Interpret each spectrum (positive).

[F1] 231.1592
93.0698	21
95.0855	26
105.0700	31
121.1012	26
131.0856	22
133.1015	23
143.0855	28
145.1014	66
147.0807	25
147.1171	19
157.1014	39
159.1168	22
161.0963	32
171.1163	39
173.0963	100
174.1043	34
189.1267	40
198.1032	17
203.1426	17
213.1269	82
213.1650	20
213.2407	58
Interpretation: Composition C12H23O4+; not identified further. This scan alone may not settle the call. tR 4.7 min.

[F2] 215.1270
83.0492	27	C5H7O+ (C6H12O3 lost)
101.0597	88	C5H9O2+ (C6H10O2 lost)
111.0440	100	C6H7O2+ (C5H12O2 lost)
129.0545	62	C6H9O3+ (C5H10O lost)
145.1013	2
147.0651	25	C6H11O4+ (C5H8 lost)
151.1113	2
157.1012	2
169.1222	3
179.1062	3
197.1166	2
215.1276	96	precursor
Interpretation: C11H19O4+; most likely C11H18O4 as [M+H]+. No structure assigned. tR 4.7 min.
Structure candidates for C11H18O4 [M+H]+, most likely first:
3,3-dimethyl-1,5-dioxacycloundecane-6,11-dione, CC1(C)COC(=O)CCCCC(=O)OC1 (0.09)
1,7-dioxacyclotridecane-8,13-dione, O=C1CCCCC(=O)OCCCCCO1 (0.09)
something else (0.82)

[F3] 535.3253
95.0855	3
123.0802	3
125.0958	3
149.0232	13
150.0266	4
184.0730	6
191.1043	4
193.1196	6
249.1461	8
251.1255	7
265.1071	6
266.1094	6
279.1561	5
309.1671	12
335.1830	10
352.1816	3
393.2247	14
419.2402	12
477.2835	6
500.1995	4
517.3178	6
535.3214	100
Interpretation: Fragments with one fitting formula: 125.0958 C8H13O+, 123.0802 C8H11O+, 95.0855 C7H11+. tR 4.8 min.

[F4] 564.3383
83.0858	43	C6H11+
97.1012	60	C7H13+
107.0857	29	C8H11+
111.0805	17	C7H11O+
125.0598	16	C7H9O2+
125.0961	100	C8H13O+
143.0703	54	C7H11O3+
175.0965	15	C8H15O4+
189.1120	85	C9H17O4+
199.0958	17	C10H15O4+
201.1122	22	C10H17O4+
213.1118	18	C11H17O4+
227.1280	89	C12H19O4+
245.1381	39	C12H21O5+
341.1962	24	C18H29O6+
359.2078	21
369.2311	29
387.2390	19
415.2314	17	C21H35O8+ (C6H15NO3 lost)
448.2727	16
511.2897	24	C27H43O9+ (2 H2O + NH3 lost)
529.2991	22	C27H45O10+ (H2O + NH3 lost)
Interpretation: Ion formula probably C27H50NO11+. tR 4.8 min.

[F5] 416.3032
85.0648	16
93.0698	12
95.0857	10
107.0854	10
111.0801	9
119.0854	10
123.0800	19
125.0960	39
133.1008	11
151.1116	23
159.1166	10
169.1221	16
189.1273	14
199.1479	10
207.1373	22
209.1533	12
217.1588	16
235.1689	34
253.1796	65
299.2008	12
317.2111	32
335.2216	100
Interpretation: Fragments with one fitting formula: 169.1221 C10H17O2+, 159.1166 C12H15+, 151.1116 C10H15O+, 133.1008 C10H13+, 125.0960 C8H13O+, 123.0800 C8H11O+, 119.0854 C9H11+, 111.0801 C7H11O+, 107.0854 C8H11+, 95.0857 C7H11+, 93.0698 C7H9+, 85.0648 C5H9O+. tR 4.8 min.

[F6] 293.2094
81.0700	31	C6H9+
93.0699	40	C7H9+
95.0491	29	C6H7O+ (C12H22O2 lost)
95.0856	34	C7H11+ (C11H18O3 lost)
105.0699	24	C8H9+ (C10H20O3 lost)
107.0855	49	C8H11+ (C10H18O3 lost)
109.1012	26	C8H13+ (C10H16O3 lost)
119.0852	25	C9H11+ (C9H18O3 lost)
121.1012	27	C9H13+ (C9H16O3 lost)
123.0802	32	C8H11O+ (C10H18O2 lost)
125.0962	37	C8H13O+ (C10H16O2 lost)
127.1117	25	C8H15O+ (C10H14O2 lost)
131.0856	22	C10H11+ (C8H18O3 lost)
133.1013	25	C10H13+ (C8H16O3 lost)
137.0959	38	C9H13O+ (C9H16O2 lost)
145.1012	23	C11H13+ (C7H16O3 lost)
147.1166	29	C11H15+ (C7H14O3 lost)
149.0960	47	C10H13O+ (C8H16O2 lost)
151.1116	30	C10H15O+ (C8H14O2 lost)
257.1898	22	C18H25O+ (2 H2O lost)
275.2006	73	C18H27O2+ (H2O lost)
293.2108	100	precursor
Interpretation: Ion formula probably C18H29O3+. tR 4.8 min.

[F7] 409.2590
81.0701	8	C6H9+
95.0491	6	C6H7O+
95.0858	8	C7H11+
97.1010	7	C7H13+
99.0440	8	C5H7O2+
105.0696	9	C8H9+
107.0855	10	C8H11+
109.0649	6	C7H9O+
109.1011	7	C8H13+
119.0854	8	C9H11+
121.1010	8	C9H13+
123.0805	9	C8H11O+
125.0592	5	C7H9O2+
125.0960	16	C8H13O+
127.1119	7	C8H15O+
131.0852	5	C10H11+
137.0965	6	C9H13O+
147.1167	5	C11H15+
149.0959	7	C10H13O+
155.1068	6	C9H15O2+
163.1116	6	C11H15O+
409.2608	100	precursor
Interpretation: C23H37O6+; most likely C23H36O6 as [M+H]+. No structure assigned. This scan alone may not settle the call. tR 4.8 min.

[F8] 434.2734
83.0491	4	C5H7O+
93.0700	2
99.0440	75	C5H7O2+
101.0597	19	C5H9O2+
111.0440	26	C6H7O2+
117.0543	4
129.0545	24	C6H9O3+
147.0652	14	C6H11O4+
149.0230	6	C8H5O3+
150.0263	3
179.1069	3
185.1171	100	C10H17O3+
197.1164	4
203.0694	3
204.0734	3
215.1276	26	C11H19O4+
301.2007	30	C16H29O5+ (C5H11NO3 lost)
313.1652	11
380.1423	10
399.2372	20	C21H35O7+ (H2O + NH3 lost)
Interpretation: C21H40NO8+; most likely C21H36O8 as [M+NH4]+. No structure assigned. This scan alone may not settle the call. tR 4.8 min.

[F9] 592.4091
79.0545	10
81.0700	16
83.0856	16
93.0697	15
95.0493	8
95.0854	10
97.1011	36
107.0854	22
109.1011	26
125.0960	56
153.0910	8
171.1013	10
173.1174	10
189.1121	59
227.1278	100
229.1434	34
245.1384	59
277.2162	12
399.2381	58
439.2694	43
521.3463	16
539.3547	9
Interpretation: Fragments with one fitting formula: 173.1174 C9H17O3+, 171.1013 C9H15O3+, 153.0910 C9H13O2+, 125.0960 C8H13O+, 109.1011 C8H13+, 107.0854 C8H11+, 97.1011 C7H13+, 95.0854 C7H11+, 95.0493 C6H7O+, 93.0697 C7H9+, 83.0856 C6H11+, 81.0700 C6H9+, 79.0545 C6H7+. tR 4.8 min.

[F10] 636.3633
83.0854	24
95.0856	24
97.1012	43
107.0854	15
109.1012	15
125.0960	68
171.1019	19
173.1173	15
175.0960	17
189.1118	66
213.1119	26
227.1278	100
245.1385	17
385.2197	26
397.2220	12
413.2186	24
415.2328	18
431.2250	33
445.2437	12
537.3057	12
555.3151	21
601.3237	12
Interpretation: Fragments with one fitting formula: 173.1173 C9H17O3+, 171.1019 C9H15O3+, 125.0960 C8H13O+, 109.1012 C8H13+, 107.0854 C8H11+, 97.1012 C7H13+, 95.0856 C7H11+, 83.0854 C6H11+. Ranked ion formulas (unconfirmed): C34H51N3NaO7+, score 0.22. tR 4.8 min.

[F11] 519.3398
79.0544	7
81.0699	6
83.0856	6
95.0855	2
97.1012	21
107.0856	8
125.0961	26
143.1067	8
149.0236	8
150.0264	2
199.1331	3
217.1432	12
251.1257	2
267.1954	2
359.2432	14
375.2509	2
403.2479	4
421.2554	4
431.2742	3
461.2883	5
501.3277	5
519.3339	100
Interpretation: Fragments with one fitting formula: 143.1067 C8H15O2+, 125.0961 C8H13O+, 107.0856 C8H11+, 97.1012 C7H13+, 95.0855 C7H11+, 83.0856 C6H11+, 81.0699 C6H9+, 79.0544 C6H7+. tR 4.9 min.

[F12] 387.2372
81.0700	8	C6H9+
83.0492	4	C5H7O+
93.0703	5	C7H9+
95.0493	6	C6H7O+
95.0856	7	C7H11+
97.0648	5	C6H9O+
97.1013	7	C7H13+
99.0805	4	C6H11O+
105.0698	7	C8H9+
107.0856	7	C8H11+
109.0648	6	C7H9O+
109.1013	6	C8H13+
119.0855	6	C9H11+
123.0804	6	C8H11O+
125.0960	11	C8H13O+
127.0756	4	C7H11O2+
135.0796	6	C9H11O+
137.0597	7	C8H9O2+
147.0799	4	C10H11O+
187.1332	5	C10H19O3+
189.1121	6	C9H17O4+ (C11H18O3 lost)
387.2354	100	precursor
Interpretation: Ion formula probably C20H35O7+. This scan alone may not settle the call. tR 4.9 min.

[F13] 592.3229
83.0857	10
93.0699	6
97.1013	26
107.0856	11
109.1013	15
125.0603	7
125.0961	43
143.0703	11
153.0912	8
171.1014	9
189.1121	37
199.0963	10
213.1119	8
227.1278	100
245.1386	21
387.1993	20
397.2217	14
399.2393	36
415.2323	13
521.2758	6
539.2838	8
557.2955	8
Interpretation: Ranked ion formulas (unconfirmed): C30H46N3O9+, score 0.64. Under C30H46N3O9+: main product ions: 521.2758 C28H41O9+, 415.2323 C21H35O8+, 397.2217 C21H33O7+, 245.1386 C12H21O5+, 227.1278 C12H19O4+, 213.1119 C11H17O4+, 199.0963 C10H15O4+, 189.1121 C9H17O4+, 171.1014 C9H15O3+, 153.0912 C9H13O2+, 143.0703 C7H11O3+, 125.0961 C8H13O+, 125.0603 C7H9O2+, 109.1013 C8H13+, 107.0856 C8H11+, 97.1013 C7H13+, 93.0699 C7H9+, 83.0857 C6H11+. tR 4.9 min.

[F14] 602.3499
79.0545	10	C6H7+
83.0855	6	C6H11+
93.0697	9	C7H9+
97.1008	20	C7H13+
99.0438	10	C5H7O2+
107.0855	26	C8H11+
124.1122	9	C8H14N+
125.0961	40	C8H13O+
135.0805	15	C9H11O+
142.1234	8	C8H16NO+
147.1175	8	C11H15+
152.1084	7
153.0909	22	C9H13O2+
170.1176	100	C9H16NO2+
171.1016	9	C9H15O3+
189.1119	16	C9H17O4+
227.1277	50	C12H19O4+
245.1381	10	C12H21O5+
397.2214	15
414.2475	20
415.2284	9
566.3369	8
Interpretation: Ion formula probably C28H53NNaO11+. Another ion of the same compound would help confirm this. tR 4.9 min.

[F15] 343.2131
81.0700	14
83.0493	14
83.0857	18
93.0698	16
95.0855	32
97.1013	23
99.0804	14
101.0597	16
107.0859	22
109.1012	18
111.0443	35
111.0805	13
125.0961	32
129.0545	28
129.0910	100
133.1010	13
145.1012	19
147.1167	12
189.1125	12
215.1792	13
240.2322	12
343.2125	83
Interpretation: Ranked ion formulas (unconfirmed): C19H27N4O2+, score 0.58. Top candidate: [M+H]+ of C19H26N4O2. Under C19H27N4O2+: main product ions: 215.1792 C16H23+, 189.1125 C10H13N4+, 147.1167 C11H15+, 145.1012 C11H13+, 133.1010 C10H13+, 129.0910 C7H13O2+, 125.0961 C8H13O+, 111.0805 C7H11O+, 111.0443 C6H7O2+, 109.1012 C8H13+, 107.0859 C8H11+, 101.0597 C5H9O2+, 99.0804 C6H11O+, 97.1013 C7H13+, 95.0855 C7H11+, 93.0698 C7H9+, 83.0857 C6H11+, 83.0493 C5H7O+, 81.0700 C6H9+. tR 4.9 min.

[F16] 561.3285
83.0856	68	C6H11+
97.1012	65	C7H13+
107.0855	23	C8H11+
111.0804	33	C7H11O+
125.0961	100	C8H13O+
129.0909	14	C7H13O2+
139.0753	13	C8H11O2+
153.0910	14	C9H13O2+
157.0861	16	C8H13O3+
171.1014	13	C9H15O3+
175.0966	32	C8H15O4+
189.1121	58	C9H17O4+
213.1120	28	C11H17O4+
227.1278	52	C12H19O4+
245.1377	15	C12H21O5+
355.2118	21	C19H31O6+
369.2262	13	C20H33O6+ (C8H16O5 lost)
373.2228	14	C19H33O7+ (C9H16O4 lost)
387.2391	11
401.2177	15	C20H33O8+ (C8H16O3 lost)
525.3055	16	C28H45O9+ (2 H2O lost)
543.3165	15	C28H47O10+ (H2O lost)
Interpretation: Ion formula probably C28H49O11+. tR 4.9 min.

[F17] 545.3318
81.0699	12	C6H9+
83.0492	22	C5H7O+
99.0804	27	C6H11O+
101.0597	54	C5H9O2+
111.0440	100	C6H7O2+
125.0963	4	C8H13O+
129.0545	79	C6H9O3+
133.1008	4	C10H13+
147.0651	42	C6H11O4+
151.1116	4	C10H15O+
179.1067	10	C11H15O2+
197.1169	12	C11H17O3+
215.1278	65	C11H19O4+
227.1278	31	C12H19O4+
301.2012	8	C16H29O5+
313.2010	14	C17H29O5+
331.2122	4	C17H31O6+
429.2485	14	C22H37O8+ (C6H12O2 lost)
441.2481	11	C23H37O8+ (C5H12O2 lost)
459.2581	8	C23H39O9+ (C5H10O lost)
527.3262	5
545.3342	61	precursor
Interpretation: Ion formula probably C28H49O10+. tR 5.0 min.

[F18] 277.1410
79.0543	14	C6H7+ (C8H15NaO4 lost)
81.0700	25	C6H9+ (C8H13NaO4 lost)
91.0542	9	C7H7+ (C7H15NaO4 lost)
93.0699	34	C7H9+ (C7H13NaO4 lost)
95.0855	22	C7H11+ (C7H11NaO4 lost)
105.0700	12	C8H9+ (C6H13NaO4 lost)
107.0856	28	C8H11+ (C6H11NaO4 lost)
109.0649	9	C7H9O+ (C7H13NaO3 lost)
109.1012	17	C8H13+ (C6H9NaO4 lost)
119.0854	16	C9H11+ (C5H11NaO4 lost)
121.1011	25	C9H13+ (C5H9NaO4 lost)
123.0801	9	C8H11O+ (C6H11NaO3 lost)
125.0962	9	C8H13O+ (C6H9NaO3 lost)
133.1012	19	C10H13+ (C4H9NaO4 lost)
135.1166	22	C10H15+ (C4H7NaO4 lost)
137.0960	9	C9H13O+ (C5H9NaO3 lost)
147.1166	13	C11H15+ (C3H7NaO4 lost)
149.0962	10	C10H13O+ (C4H9NaO3 lost)
149.1326	18	C11H17+ (C3H5NaO4 lost)
159.1166	10	C12H15+ (C2H7NaO4 lost)
259.2051	9
277.1412	100	precursor
Interpretation: C14H22NaO4+; most likely C14H22O4 as [M+Na]+. No structure assigned. tR 5.0 min.

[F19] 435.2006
79.0544	4	C6H7+
81.0701	3
87.0441	10	C4H7O2+
93.0698	4	C7H9+
95.0856	4	C7H11+
107.0856	5	C8H11+
109.0647	5	C7H9O+
115.0389	12	C5H7O3+
123.0802	4	C8H11O+
125.0959	3
145.1009	4
149.0233	100	C8H5O3+
167.0339	30	C8H7O4+
183.1017	4	C10H15O3+
217.0861	39	C13H13O3+
235.0965	58	C13H15O4+
253.1071	29	C13H17O5+ (C10H14O3 lost)
303.1602	9
321.1694	35	C18H25O5+ (C5H6O3 lost)
377.2292	8
417.2644	6
435.2017	43	precursor
Interpretation: Ion formula probably C23H31O8+. tR 5.0 min.

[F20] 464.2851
81.0701	6	C6H9+
83.0492	9	C5H7O+
83.0856	9	C6H11+
97.1012	9	C7H13+
99.0803	10	C6H11O+
101.0597	41	C5H9O2+
107.0856	6	C8H11+
111.0440	79	C6H7O2+
111.0806	8	C7H11O+
125.0961	11	C8H13O+
129.0545	66	C6H9O3+
139.0749	4	C8H11O2+
147.0647	19	C6H11O4+
157.0857	4	C8H13O3+
175.0971	4	C8H15O4+
185.1171	18	C10H17O3+
203.1274	11	C10H19O4+
213.1132	7
227.1279	100	C12H19O4+
245.1381	37	C12H21O5+
301.2004	34	C16H29O5+ (C6H13NO4 lost)
429.2487	30	C22H37O8+ (H2O + NH3 lost)
Interpretation: C22H42NO9+; most likely C22H38O9 as [M+NH4]+. No structure assigned. This scan alone may not settle the call. tR 5.0 min.

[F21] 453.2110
79.0545	13	C6H7+
81.0702	10	C6H9+
87.0439	10	C4H7O2+
93.0700	10	C7H9+
95.0857	11	C7H11+
97.0648	8	C6H9O+
107.0857	13	C8H11+
109.0648	11	C7H9O+
115.0389	12	C5H7O3+
119.0855	8	C9H11+
125.0959	10	C8H13O+
147.1161	8	C11H15+
149.0235	82	C8H5O3+
151.1113	8	C10H15O+
163.1122	8	C11H15O+
167.0338	91	C8H7O4+
201.1123	11	C10H17O4+
217.0858	28	C13H13O3+
235.0965	62	C13H15O4+
253.1072	63	C13H17O5+
321.1700	100	C18H25O5+ (C5H8O4 lost)
435.2012	79	C23H31O8+ (H2O lost)
Interpretation: Ion formula probably C23H33O9+. Another ion of the same compound would help confirm this. tR 5.0 min.

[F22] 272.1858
100.0757	100	C5H10NO+ (C9H16O3 lost)
102.8786	3
163.0920	3
211.2053	5
254.2487	13
Interpretation: Ion formula probably C14H26NO4+. tR 5.0 min.

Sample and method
Source given for the study: Homo sapiens
Mass spectrometer: Q Exactive
Extract: ethanol
Setting: house
Material: surface swab
Project: Homechem LCMS data
Accession: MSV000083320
